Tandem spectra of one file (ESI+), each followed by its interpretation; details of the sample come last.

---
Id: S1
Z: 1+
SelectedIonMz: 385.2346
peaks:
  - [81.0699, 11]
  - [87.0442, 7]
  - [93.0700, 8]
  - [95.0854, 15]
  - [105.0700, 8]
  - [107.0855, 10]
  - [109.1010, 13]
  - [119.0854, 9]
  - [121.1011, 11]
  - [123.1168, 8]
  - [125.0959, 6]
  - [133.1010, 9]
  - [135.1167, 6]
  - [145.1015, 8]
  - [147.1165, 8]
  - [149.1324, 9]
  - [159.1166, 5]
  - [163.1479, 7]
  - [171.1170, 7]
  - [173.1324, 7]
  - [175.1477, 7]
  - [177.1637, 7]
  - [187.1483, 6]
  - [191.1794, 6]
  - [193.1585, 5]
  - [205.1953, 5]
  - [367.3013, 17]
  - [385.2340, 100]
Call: Best ion formula, uncertain: C22H34NaO4+. A better scan would help confirm this. Estimated probability 0.78. Observed at 257 s.
Fragment ions: 81.0699 C6H9+ | 87.0442 C4H7O2+ | 93.0700 C7H9+ | 95.0854 C7H11+ | 105.0700 C8H9+ | 107.0855 C8H11+ | 109.1010 C8H13+ | 119.0854 C9H11+ | 121.1011 C9H13+ | 123.1168 C9H15+ | 125.0959 C8H13O+ | 133.1010 C10H13+ | 135.1167 C10H15+ | 145.1015 C11H13+ | 147.1165 C11H15+ | 149.1324 C11H17+ | 159.1166 C12H15+ | 163.1479 C12H19+ | 171.1170 C13H15+ | 173.1324 C13H17+ | 175.1477 C13H19+ | 177.1637 C13H21+ | 187.1483 C14H19+ | 191.1794 C14H23+ | 193.1585 C13H21O+ | 205.1953 C15H25+ | 385.2340 C22H34NaO4+ (precursor)
Ranked candidates for C22H34O4 [M+Na]+: CCCCC=CCCCCCCCCCC1=C(O)C(=O)C=C(OC)C1=O (13%) | other (87%)

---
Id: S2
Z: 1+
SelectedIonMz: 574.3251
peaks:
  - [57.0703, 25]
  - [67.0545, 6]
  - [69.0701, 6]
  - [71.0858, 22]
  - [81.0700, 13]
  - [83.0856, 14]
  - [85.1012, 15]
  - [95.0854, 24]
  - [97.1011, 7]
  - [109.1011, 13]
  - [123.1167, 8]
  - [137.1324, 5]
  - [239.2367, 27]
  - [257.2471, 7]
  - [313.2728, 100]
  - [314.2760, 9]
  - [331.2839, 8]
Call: A weak lead: SQMG 16:0, C25H48O11S, [M+NH4]+. Estimated probability 0.58. Observed at 258 s.
Fragment ions: 57.0703 C4H9+ | 67.0545 C5H7+ | 69.0701 C5H9+ | 71.0858 C5H11+ | 81.0700 C6H9+ | 83.0856 C6H11+ | 85.1012 C6H13+ | 95.0854 C7H11+ | 97.1011 C7H13+ | 109.1011 C8H13+ | 123.1167 C9H15+ | 137.1324 C10H17+ | 239.2367 C16H31O+ | 257.2471 C16H33O2+ | 313.2728 C19H37O3+ | 331.2839 C19H39O4+

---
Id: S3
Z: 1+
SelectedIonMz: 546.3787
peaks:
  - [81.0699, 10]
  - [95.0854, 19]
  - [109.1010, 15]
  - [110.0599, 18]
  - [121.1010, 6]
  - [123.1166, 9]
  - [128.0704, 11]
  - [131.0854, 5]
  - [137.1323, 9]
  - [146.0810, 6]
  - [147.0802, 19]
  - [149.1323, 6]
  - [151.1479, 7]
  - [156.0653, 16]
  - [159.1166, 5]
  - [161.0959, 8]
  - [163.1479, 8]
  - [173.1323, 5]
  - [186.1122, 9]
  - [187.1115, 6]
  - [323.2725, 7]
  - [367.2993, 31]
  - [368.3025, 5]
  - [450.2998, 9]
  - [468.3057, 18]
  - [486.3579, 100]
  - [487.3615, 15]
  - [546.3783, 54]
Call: Best ion formula, uncertain: C32H52NO6+. Estimated probability 0.79. Observed at 268 s.
Fragment ions: 81.0699 C6H9+ | 95.0854 C7H11+ | 109.1010 C8H13+ | 110.0599 C6H8NO+ | 121.1010 C9H13+ | 123.1166 C9H15+ | 128.0704 C6H10NO2+ | 131.0854 C10H11+ | 137.1323 C10H17+ | 146.0810 C6H12NO3+ | 147.0802 C10H11O+ | 149.1323 C11H17+ | 151.1479 C11H19+ | 156.0653 C7H10NO3+ | 159.1166 C12H15+ | 161.0959 C11H13O+ | 163.1479 C12H19+ | 173.1323 C13H17+ | 186.1122 C9H16NO3+ | 187.1115 C13H15O+ | 323.2725 C24H35+ | 367.2993 C26H39O+ | 450.2998 C29H40NO3+ loss of C3H12O3 | 486.3579 C30H48NO4+ loss of C2H4O2 | 546.3783 C32H52NO6+ (precursor)

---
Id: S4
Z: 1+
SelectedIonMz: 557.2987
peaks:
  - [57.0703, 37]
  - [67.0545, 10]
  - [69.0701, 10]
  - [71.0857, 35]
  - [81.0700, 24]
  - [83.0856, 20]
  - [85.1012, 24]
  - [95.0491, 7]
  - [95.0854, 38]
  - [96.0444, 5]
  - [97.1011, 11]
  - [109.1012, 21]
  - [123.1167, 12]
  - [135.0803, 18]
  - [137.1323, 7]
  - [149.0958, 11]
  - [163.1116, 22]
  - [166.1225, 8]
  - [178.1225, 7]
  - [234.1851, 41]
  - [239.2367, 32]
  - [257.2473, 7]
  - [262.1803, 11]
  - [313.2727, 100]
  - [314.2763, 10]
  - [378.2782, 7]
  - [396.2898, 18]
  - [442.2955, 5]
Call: A weak lead: SQMG 16:0, C25H48O11S, [M+H]+. Estimated probability 0.70. Observed at 259 s.
Fragment ions: 57.0703 C4H9+ | 67.0545 C5H7+ | 69.0701 C5H9+ | 71.0857 C5H11+ | 81.0700 C6H9+ | 83.0856 C6H11+ | 85.1012 C6H13+ | 95.0491 C6H7O+ | 95.0854 C7H11+ | 97.1011 C7H13+ | 109.1012 C8H13+ | 123.1167 C9H15+ | 135.0803 C9H11O+ | 137.1323 C10H17+ | 149.0958 C10H13O+ | 163.1116 C11H15O+ | 239.2367 C16H31O+ | 257.2473 C16H33O2+ | 313.2727 C19H37O3+

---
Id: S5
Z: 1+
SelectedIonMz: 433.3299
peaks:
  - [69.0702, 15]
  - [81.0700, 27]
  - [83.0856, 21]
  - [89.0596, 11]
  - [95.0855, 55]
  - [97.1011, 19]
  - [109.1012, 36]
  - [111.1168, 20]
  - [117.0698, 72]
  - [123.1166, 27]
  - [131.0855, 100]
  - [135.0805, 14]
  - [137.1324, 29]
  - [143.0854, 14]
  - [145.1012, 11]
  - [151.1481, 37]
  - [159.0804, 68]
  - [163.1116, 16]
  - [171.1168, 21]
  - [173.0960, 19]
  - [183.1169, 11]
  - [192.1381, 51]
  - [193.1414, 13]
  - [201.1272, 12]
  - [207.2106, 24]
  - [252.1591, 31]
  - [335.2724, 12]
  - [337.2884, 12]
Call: Best ion formula, uncertain: C27H45O4+. Estimated probability 0.58. Observed at 259 s.
Fragment ions: 69.0702 C5H9+ | 81.0700 C6H9+ | 83.0856 C6H11+ | 95.0855 C7H11+ | 97.1011 C7H13+ | 109.1012 C8H13+ | 111.1168 C8H15+ | 117.0698 C9H9+ | 123.1166 C9H15+ | 131.0855 C10H11+ | 135.0805 C9H11O+ | 137.1324 C10H17+ | 143.0854 C11H11+ | 145.1012 C11H13+ | 151.1481 C11H19+ | 159.0804 C11H11O+ | 163.1116 C11H15O+ | 171.1168 C13H15+ | 173.0960 C12H13O+ | 183.1169 C14H15+ | 201.1272 C14H17O+ | 207.2106 C15H27+ | 335.2724 C25H35+ loss of C2H10O4 | 337.2884 C25H37+ loss of C2H8O4
Ranked candidates for C27H44O4 [M+H]+: 1alpha,23S,25-trihydroxycholecalciferol, C=C1C(=CC=C2CCCC3(C)C2CCC3C(C)CC(O)CC(C)(C)O)CC(O)CC1O (14%) | other (86%)

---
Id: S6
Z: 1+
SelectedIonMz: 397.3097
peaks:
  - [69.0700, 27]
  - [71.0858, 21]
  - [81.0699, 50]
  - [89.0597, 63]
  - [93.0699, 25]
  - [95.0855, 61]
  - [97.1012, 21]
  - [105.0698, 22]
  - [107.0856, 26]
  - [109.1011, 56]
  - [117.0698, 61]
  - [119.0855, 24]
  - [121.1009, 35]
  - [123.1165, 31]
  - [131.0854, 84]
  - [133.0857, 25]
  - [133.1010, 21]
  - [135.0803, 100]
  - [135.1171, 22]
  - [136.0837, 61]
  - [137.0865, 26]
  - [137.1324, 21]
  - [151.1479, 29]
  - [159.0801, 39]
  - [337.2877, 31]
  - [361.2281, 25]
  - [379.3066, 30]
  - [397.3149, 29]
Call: Best ion formula, uncertain: C27H41O2+. Estimated probability 0.87. Observed at 264 s.
Fragment ions: 69.0700 C5H9+ | 71.0858 C5H11+ | 81.0699 C6H9+ | 93.0699 C7H9+ | 95.0855 C7H11+ | 97.1012 C7H13+ | 105.0698 C8H9+ | 107.0856 C8H11+ | 109.1011 C8H13+ | 117.0698 C9H9+ | 119.0855 C9H11+ | 121.1009 C9H13+ | 123.1165 C9H15+ | 131.0854 C10H11+ | 133.1010 C10H13+ | 135.0803 C9H11O+ | 135.1171 C10H15+ | 137.1324 C10H17+ | 151.1479 C11H19+ | 159.0801 C11H11O+ | 337.2877 C25H37+ loss of C2H4O2
Ranked candidates: Calcitetrol, C=C1C(=CC=C2CCCC3(C)C2CCC3C(C)CCC(O)C(C)(C)O)CC(O)CC1O as [M+H-2H2O]+ (10%) | phyllofenone B, CCC1(C)CCCC2(C)C1CCC1(C)C2CC(O)C2(C)C3C=CC(=O)C3=CCC12 as [M+H]+ (5%) | other (85%)

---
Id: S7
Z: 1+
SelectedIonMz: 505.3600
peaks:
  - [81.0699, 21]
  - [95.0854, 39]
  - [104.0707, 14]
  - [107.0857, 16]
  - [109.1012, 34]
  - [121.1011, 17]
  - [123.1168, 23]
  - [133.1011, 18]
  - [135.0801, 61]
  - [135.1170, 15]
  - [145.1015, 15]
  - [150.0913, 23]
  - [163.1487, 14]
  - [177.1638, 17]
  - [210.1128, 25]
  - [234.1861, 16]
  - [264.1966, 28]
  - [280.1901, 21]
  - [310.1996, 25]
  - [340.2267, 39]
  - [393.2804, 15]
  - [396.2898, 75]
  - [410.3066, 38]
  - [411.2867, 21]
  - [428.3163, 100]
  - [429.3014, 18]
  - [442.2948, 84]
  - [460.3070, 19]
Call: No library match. No formula scored well. Fragments with one fitting formula: 163.1487 C12H19+, 150.0913 C9H12NO+, 145.1015 C11H13+, 135.1170 C10H15+, 133.1011 C10H13+, 123.1168 C9H15+, 121.1011 C9H13+, 109.1012 C8H13+, 107.0857 C8H11+, 104.0707 C4H10NO2+, 95.0854 C7H11+, 81.0699 C6H9+. Observed at 259 s.

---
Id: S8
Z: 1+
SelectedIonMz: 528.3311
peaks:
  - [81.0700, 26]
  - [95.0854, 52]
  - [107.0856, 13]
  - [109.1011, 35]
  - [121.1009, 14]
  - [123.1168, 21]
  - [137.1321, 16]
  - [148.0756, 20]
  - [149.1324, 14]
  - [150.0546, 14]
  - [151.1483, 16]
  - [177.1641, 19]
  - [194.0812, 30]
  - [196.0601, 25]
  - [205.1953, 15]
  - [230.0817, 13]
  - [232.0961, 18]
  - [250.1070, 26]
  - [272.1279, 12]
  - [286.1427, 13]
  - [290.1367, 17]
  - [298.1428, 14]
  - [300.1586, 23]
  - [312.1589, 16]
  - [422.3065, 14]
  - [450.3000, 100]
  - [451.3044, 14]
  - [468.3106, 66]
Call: C31H46NO6+; most likely C31H45NO6 as [M+H]+. No structure assigned. Estimated probability 0.86. Observed at 258 s.
Fragment ions: 81.0700 C6H9+ | 95.0854 C7H11+ | 107.0856 C8H11+ | 109.1011 C8H13+ | 121.1009 C9H13+ | 123.1168 C9H15+ | 137.1321 C10H17+ | 148.0756 C9H10NO+ | 149.1324 C11H17+ | 150.0546 C8H8NO2+ | 151.1483 C11H19+ | 177.1641 C13H21+ | 194.0812 C10H12NO3+ | 196.0601 C9H10NO4+ | 205.1953 C15H25+ | 230.0817 C13H12NO3+ | 232.0961 C13H14NO3+ | 250.1070 C13H16NO4+ | 272.1279 C16H18NO3+ | 286.1427 C17H20NO3+ | 298.1428 C18H20NO3+ | 300.1586 C18H22NO3+ | 312.1589 C19H22NO3+ | 422.3065 C28H40NO2+ | 450.3000 C29H40NO3+ loss of C2H6O3 | 468.3106 C29H42NO4+ loss of C2H4O2

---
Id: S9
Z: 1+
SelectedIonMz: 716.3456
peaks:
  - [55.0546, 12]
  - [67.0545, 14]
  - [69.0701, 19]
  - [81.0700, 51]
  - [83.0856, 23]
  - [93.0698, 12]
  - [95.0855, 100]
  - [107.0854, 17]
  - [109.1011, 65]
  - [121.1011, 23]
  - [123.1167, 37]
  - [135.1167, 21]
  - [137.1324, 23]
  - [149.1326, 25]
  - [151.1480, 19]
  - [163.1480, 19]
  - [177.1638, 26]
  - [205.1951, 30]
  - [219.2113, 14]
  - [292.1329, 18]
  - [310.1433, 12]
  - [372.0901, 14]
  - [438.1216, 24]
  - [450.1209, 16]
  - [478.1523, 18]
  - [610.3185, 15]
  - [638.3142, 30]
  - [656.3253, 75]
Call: Best ion formula, uncertain: C32H55NNaO15+. Another ion of the same compound would help confirm this. Estimated probability 0.86. Observed at 263 s.
Fragment ions: 55.0546 C4H7+ | 67.0545 C5H7+ | 69.0701 C5H9+ | 81.0700 C6H9+ | 83.0856 C6H11+ | 93.0698 C7H9+ | 95.0855 C7H11+ | 107.0854 C8H11+ | 109.1011 C8H13+ | 121.1011 C9H13+ | 123.1167 C9H15+ | 135.1167 C10H15+ | 137.1324 C10H17+ | 149.1326 C11H17+ | 151.1480 C11H19+ | 163.1480 C12H19+ | 177.1638 C13H21+ | 205.1951 C15H25+ | 219.2113 C16H27+ | 292.1329 C19H18NO2+ | 310.1433 C19H20NO3+ | 372.0901 C13H19NNaO10+ | 438.1216 C14H25NNaO13+ | 450.1209 C15H25NNaO13+ | 478.1523 C17H29NNaO13+ | 610.3185 C29H49NNaO11+ | 656.3253 C30H51NNaO13+ loss of C2H4O2

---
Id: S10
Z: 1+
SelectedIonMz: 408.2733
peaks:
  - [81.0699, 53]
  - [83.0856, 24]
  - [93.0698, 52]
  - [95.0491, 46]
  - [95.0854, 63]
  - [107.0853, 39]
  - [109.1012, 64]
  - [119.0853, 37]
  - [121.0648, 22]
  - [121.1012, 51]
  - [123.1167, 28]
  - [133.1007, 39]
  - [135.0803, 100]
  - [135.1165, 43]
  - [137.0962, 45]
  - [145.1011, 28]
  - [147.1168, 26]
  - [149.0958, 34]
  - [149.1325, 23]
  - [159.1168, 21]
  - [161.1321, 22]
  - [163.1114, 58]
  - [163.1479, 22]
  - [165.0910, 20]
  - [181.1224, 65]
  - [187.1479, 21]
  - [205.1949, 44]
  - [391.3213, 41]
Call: Best ion formula, uncertain: C23H38NO5+. Estimated probability 0.84. Observed at 266 s.
Fragment ions: 81.0699 C6H9+ | 83.0856 C6H11+ | 93.0698 C7H9+ | 95.0491 C6H7O+ | 95.0854 C7H11+ | 107.0853 C8H11+ | 109.1012 C8H13+ | 119.0853 C9H11+ | 121.0648 C8H9O+ | 121.1012 C9H13+ | 123.1167 C9H15+ | 133.1007 C10H13+ | 135.0803 C9H11O+ | 135.1165 C10H15+ | 137.0962 C9H13O+ | 145.1011 C11H13+ | 147.1168 C11H15+ | 149.0958 C10H13O+ | 149.1325 C11H17+ | 159.1168 C12H15+ | 161.1321 C12H17+ | 163.1114 C11H15O+ | 163.1479 C12H19+ | 165.0910 C10H13O2+ | 181.1224 C11H17O2+ | 187.1479 C14H19+ | 205.1949 C15H25+

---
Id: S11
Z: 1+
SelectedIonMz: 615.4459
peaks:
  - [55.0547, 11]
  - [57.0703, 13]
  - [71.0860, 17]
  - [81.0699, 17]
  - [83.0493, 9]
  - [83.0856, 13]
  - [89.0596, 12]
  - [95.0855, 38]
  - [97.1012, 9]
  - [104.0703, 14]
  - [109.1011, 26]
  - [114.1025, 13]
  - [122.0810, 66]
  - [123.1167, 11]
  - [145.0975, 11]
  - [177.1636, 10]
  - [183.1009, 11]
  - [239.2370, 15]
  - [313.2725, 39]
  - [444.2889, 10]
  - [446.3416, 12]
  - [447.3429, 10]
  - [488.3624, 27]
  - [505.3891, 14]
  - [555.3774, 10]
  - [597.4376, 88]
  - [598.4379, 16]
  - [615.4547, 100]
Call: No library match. Ranked ion formulas (unconfirmed): C35H59N4O5+ 0.34. Precursor loses H2O to 597.4376. Fragments with one fitting formula: 123.1167 C9H15+, 122.0810 C4H12NO3+, 114.1025 C5H12N3+, 109.1011 C8H13+, 104.0703 C4H10NO2+, 97.1012 C7H13+, 95.0855 C7H11+, 89.0596 C4H9O2+, 83.0856 C6H11+, 83.0493 C5H7O+, 81.0699 C6H9+, 71.0860 C5H11+, 57.0703 C4H9+, 55.0547 C4H7+. Observed at 261 s.

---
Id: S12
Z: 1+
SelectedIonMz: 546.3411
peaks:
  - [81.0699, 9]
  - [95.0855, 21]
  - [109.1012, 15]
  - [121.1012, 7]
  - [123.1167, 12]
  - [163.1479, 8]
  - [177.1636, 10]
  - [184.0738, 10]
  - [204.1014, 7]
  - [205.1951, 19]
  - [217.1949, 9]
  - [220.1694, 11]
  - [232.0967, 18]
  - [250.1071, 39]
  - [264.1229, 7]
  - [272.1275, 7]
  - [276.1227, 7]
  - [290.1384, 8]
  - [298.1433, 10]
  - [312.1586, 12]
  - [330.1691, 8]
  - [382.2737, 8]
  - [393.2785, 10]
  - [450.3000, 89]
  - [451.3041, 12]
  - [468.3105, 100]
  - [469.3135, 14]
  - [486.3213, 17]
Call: C31H48NO7+; most likely C31H47NO7 as [M+H]+. No structure assigned. A better scan would help confirm this. Estimated probability 0.76. Observed at 257 s.
Fragment ions: 81.0699 C6H9+ | 95.0855 C7H11+ | 109.1012 C8H13+ | 121.1012 C9H13+ | 123.1167 C9H15+ | 163.1479 C12H19+ | 177.1636 C13H21+ | 184.0738 C9H12O4+• | 204.1014 C12H14NO2+ | 205.1951 C15H25+ | 217.1949 C16H25+ | 220.1694 C14H22NO+ | 232.0967 C13H14NO3+ | 250.1071 C13H16NO4+ | 264.1229 C14H18NO4+ | 272.1275 C16H18NO3+ | 276.1227 C15H18NO4+ | 290.1384 C16H20NO4+ | 298.1433 C18H20NO3+ | 312.1586 C19H22NO3+ | 330.1691 C19H24NO4+ | 382.2737 C25H36NO2+ | 393.2785 C27H37O2+ | 450.3000 C29H40NO3+ loss of C2H8O4 | 468.3105 C29H42NO4+ loss of C2H6O3 | 486.3213 C29H44NO5+ loss of C2H4O2

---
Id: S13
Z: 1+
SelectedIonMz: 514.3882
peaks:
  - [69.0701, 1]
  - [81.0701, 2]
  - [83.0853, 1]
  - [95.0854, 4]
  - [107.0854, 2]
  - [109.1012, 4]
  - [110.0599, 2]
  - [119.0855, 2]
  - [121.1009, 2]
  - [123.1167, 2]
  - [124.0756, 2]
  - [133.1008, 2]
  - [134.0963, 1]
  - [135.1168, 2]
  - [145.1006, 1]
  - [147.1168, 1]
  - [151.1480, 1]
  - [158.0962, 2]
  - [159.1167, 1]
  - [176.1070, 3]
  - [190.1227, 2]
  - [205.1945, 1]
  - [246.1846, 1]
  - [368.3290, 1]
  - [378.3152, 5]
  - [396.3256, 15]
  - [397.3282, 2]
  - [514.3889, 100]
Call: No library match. Ranked ion formulas (unconfirmed): C32H52NO4+ 0.90. Under C32H52NO4+: fragment formulas: 396.3256 C27H42NO+, 378.3152 C27H40N+, 246.1846 C16H24NO+, 205.1945 C15H25+, 190.1227 C12H16NO+, 176.1070 C11H14NO+, 159.1167 C12H15+, 158.0962 C11H12N+, 151.1480 C11H19+, 147.1168 C11H15+, 145.1006 C11H13+, 135.1168 C10H15+, 134.0963 C9H12N+, 133.1008 C10H13+, 124.0756 C7H10NO+, 123.1167 C9H15+, 121.1009 C9H13+, 119.0855 C9H11+, 110.0599 C6H8NO+, 109.1012 C8H13+, 107.0854 C8H11+, 95.0854 C7H11+, 83.0853 C6H11+, 81.0701 C6H9+, 69.0701 C5H9+. Observed at 267 s.

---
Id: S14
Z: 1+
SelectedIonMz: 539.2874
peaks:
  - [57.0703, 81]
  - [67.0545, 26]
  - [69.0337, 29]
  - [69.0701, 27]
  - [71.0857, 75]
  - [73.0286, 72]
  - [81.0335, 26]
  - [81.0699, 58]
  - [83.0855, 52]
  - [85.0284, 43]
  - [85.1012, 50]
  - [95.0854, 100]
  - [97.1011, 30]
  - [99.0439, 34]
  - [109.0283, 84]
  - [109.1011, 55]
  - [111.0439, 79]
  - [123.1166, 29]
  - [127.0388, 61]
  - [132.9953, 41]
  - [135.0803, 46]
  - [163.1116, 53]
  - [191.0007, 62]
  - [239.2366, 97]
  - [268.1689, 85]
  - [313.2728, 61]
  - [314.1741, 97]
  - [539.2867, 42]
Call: Best ion formula, uncertain: C25H47O10S+. Estimated probability 0.51. Observed at 262 s.
Fragment ions: 57.0703 C4H9+ | 67.0545 C5H7+ | 69.0337 C4H5O+ | 69.0701 C5H9+ | 71.0857 C5H11+ | 73.0286 C3H5O2+ | 81.0335 C5H5O+ | 81.0699 C6H9+ | 83.0855 C6H11+ | 85.0284 C4H5O2+ | 85.1012 C6H13+ | 95.0854 C7H11+ | 97.1011 C7H13+ | 99.0439 C5H7O2+ | 109.0283 C6H5O2+ | 109.1011 C8H13+ | 111.0439 C6H7O2+ | 123.1166 C9H15+ | 127.0388 C6H7O3+ | 132.9953 C4H5O3S+ | 135.0803 C9H11O+ | 163.1116 C11H15O+ | 191.0007 C6H7O5S+ | 239.2366 C16H31O+ | 313.2728 C19H37O3+ | 539.2867 C25H47O10S+ (precursor)

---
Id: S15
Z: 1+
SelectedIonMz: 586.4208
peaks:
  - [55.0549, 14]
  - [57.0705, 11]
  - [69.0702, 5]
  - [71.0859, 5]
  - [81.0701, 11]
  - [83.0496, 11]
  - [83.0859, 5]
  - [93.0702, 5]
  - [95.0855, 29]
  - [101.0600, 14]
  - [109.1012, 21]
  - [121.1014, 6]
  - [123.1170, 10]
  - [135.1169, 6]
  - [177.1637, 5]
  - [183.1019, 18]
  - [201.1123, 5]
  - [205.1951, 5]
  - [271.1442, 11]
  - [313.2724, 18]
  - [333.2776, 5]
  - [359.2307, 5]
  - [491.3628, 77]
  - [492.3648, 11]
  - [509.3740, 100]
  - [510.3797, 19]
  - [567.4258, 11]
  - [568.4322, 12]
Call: C34H56N3O5+; most likely C34H52N2O5 as [M+NH4]+. No structure assigned. Estimated probability 0.77. Observed at 263 s.
Fragment ions: 55.0549 C4H7+ | 57.0705 C4H9+ | 69.0702 C5H9+ | 71.0859 C5H11+ | 81.0701 C6H9+ | 83.0496 C5H7O+ | 83.0859 C6H11+ | 93.0702 C7H9+ | 95.0855 C7H11+ | 101.0600 C5H9O2+ | 109.1012 C8H13+ | 121.1014 C9H13+ | 123.1170 C9H15+ | 135.1169 C10H15+ | 177.1637 C13H21+ | 183.1019 C10H15O3+ | 201.1123 C10H17O4+ | 205.1951 C15H25+ | 271.1442 C16H19N2O2+ | 491.3628 C32H47N2O2+ loss of C2H9NO3 | 509.3740 C32H49N2O3+ loss of C2H7NO2

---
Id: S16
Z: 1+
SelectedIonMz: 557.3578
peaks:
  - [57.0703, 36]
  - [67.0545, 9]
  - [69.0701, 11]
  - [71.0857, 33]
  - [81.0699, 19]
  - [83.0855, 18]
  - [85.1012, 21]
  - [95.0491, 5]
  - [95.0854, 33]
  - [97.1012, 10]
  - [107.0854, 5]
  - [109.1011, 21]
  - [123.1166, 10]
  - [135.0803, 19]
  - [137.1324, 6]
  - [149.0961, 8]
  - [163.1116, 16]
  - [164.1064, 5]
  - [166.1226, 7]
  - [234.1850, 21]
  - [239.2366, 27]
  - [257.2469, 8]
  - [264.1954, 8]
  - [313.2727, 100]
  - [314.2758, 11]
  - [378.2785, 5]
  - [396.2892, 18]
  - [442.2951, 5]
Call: C32H49N2O6+; most likely C32H48N2O6 as [M+H]+. No structure assigned. A better scan would help confirm this. Estimated probability 0.70. Observed at 258 s.
Fragment ions: 57.0703 C4H9+ | 67.0545 C5H7+ | 69.0701 C5H9+ | 71.0857 C5H11+ | 81.0699 C6H9+ | 83.0855 C6H11+ | 85.1012 C6H13+ | 95.0491 C6H7O+ | 95.0854 C7H11+ | 97.1012 C7H13+ | 107.0854 C8H11+ | 109.1011 C8H13+ | 123.1166 C9H15+ | 135.0803 C9H11O+ | 137.1324 C10H17+ | 149.0961 C10H13O+ | 163.1116 C11H15O+ | 164.1064 C10H14NO+ | 166.1226 C10H16NO+ | 234.1850 C15H24NO+ | 239.2366 C16H31O+ | 257.2469 C16H33O2+ | 264.1954 C16H26NO2+ | 313.2727 C19H37O3+ | 378.2785 C26H36NO+ | 396.2892 C26H38NO2+ | 442.2951 C27H40NO4+

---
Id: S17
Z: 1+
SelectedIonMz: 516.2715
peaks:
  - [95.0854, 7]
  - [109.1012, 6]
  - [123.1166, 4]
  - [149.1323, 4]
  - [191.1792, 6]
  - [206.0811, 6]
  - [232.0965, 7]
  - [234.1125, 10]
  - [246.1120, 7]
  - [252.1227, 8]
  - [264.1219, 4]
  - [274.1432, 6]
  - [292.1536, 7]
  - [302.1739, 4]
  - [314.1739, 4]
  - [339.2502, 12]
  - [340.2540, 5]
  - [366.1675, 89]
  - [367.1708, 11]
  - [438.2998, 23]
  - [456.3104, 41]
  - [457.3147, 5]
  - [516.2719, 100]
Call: C30H39NNaO5+; most likely C30H39NO5 as [M+Na]+. No structure assigned. Another ion of the same compound would help confirm this. Estimated probability 0.85. Observed at 261 s.
Fragment ions: 95.0854 C7H11+ | 109.1012 C8H13+ | 123.1166 C9H15+ | 149.1323 C11H17+ | 191.1792 C14H23+ | 206.0811 C11H12NO3+ | 232.0965 C13H14NO3+ | 234.1125 C13H16NO3+ | 246.1120 C14H16NO3+ | 252.1227 C13H18NO4+ | 274.1432 C16H20NO3+ | 292.1536 C16H22NO4+ | 366.1675 C20H25NNaO4+ | 516.2719 C30H39NNaO5+ (precursor)

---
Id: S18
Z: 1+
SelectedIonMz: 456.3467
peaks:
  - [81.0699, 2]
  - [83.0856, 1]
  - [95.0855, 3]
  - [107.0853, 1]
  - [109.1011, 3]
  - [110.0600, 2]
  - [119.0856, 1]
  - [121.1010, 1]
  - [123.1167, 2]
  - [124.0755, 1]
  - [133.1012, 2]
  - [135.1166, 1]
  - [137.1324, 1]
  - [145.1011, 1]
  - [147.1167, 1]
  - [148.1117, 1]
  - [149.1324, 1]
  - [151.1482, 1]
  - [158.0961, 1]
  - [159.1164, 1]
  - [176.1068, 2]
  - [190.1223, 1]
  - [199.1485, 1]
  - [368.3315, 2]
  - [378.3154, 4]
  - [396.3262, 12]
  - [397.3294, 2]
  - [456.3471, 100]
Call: C29H46NO3+; most likely C29H45NO3 as [M+H]+. No structure assigned. Estimated probability 0.84. Observed at 255 s.
Fragment ions: 81.0699 C6H9+ | 83.0856 C6H11+ | 95.0855 C7H11+ | 107.0853 C8H11+ | 109.1011 C8H13+ | 110.0600 C6H8NO+ | 119.0856 C9H11+ | 121.1010 C9H13+ | 123.1167 C9H15+ | 124.0755 C7H10NO+ | 133.1012 C10H13+ | 135.1166 C10H15+ | 137.1324 C10H17+ | 145.1011 C11H13+ | 147.1167 C11H15+ | 148.1117 C10H14N+ | 149.1324 C11H17+ | 151.1482 C11H19+ | 158.0961 C11H12N+ | 159.1164 C12H15+ | 176.1068 C11H14NO+ | 190.1223 C12H16NO+ | 199.1485 C15H19+ | 368.3315 C26H42N+ loss of C3H4O3 | 378.3154 C27H40N+ loss of C2H6O3 | 396.3262 C27H42NO+ loss of C2H4O2 | 456.3471 C29H46NO3+ (precursor)

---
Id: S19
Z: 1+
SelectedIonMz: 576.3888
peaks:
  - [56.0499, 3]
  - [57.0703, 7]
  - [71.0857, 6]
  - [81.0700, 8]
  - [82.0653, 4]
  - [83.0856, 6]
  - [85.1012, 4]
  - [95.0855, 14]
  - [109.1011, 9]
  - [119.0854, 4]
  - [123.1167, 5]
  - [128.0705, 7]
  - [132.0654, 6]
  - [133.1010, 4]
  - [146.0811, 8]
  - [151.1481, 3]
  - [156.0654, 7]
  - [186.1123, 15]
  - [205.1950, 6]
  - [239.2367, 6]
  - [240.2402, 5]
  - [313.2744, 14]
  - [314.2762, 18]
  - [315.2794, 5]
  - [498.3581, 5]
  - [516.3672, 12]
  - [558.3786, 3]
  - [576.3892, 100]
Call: Best ion formula, uncertain: C33H54NO7+. A better scan would help confirm this. Estimated probability 0.75. Observed at 265 s.
Fragment ions: 56.0499 C3H6N+ | 57.0703 C4H9+ | 71.0857 C5H11+ | 81.0700 C6H9+ | 82.0653 C5H8N+ | 83.0856 C6H11+ | 85.1012 C6H13+ | 95.0855 C7H11+ | 109.1011 C8H13+ | 119.0854 C9H11+ | 123.1167 C9H15+ | 128.0705 C6H10NO2+ | 132.0654 C5H10NO3+ | 133.1010 C10H13+ | 146.0811 C6H12NO3+ | 151.1481 C11H19+ | 156.0654 C7H10NO3+ | 186.1123 C9H16NO3+ | 205.1950 C15H25+ | 239.2367 C16H31O+ | 313.2744 C19H37O3+ | 498.3581 C31H48NO4+ loss of C2H6O3 | 516.3672 C31H50NO5+ loss of C2H4O2 | 558.3786 C33H52NO6+ loss of H2O | 576.3892 C33H54NO7+ (precursor)

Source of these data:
Source given for the study: environmental samples
Instrument: Q Exactive
Study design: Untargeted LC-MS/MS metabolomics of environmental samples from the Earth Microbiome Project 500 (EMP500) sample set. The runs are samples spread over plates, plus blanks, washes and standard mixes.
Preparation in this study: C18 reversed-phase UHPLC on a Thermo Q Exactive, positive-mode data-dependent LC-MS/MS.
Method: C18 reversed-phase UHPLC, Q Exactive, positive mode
Study: EMP 500 Metabolomics
MassIVE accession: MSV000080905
